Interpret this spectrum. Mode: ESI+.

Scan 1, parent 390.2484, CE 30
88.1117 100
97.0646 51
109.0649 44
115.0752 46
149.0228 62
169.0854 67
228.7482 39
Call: Best ion formula, uncertain: C19H36NO7+. Retention time: 0.4 min.
Peak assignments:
- 169.0854 C9H13O3+
- 149.0228 C8H5O3+
- 115.0752 C6H11O2+
- 109.0649 C7H9O+
- 97.0646 C6H9O+
- 88.1117 C5H14N+

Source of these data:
Acquired on: Thermo Orbitrap ID-X Tribrid
Method: positive mode lipidomics, C18
Run type: pooled QC
Sample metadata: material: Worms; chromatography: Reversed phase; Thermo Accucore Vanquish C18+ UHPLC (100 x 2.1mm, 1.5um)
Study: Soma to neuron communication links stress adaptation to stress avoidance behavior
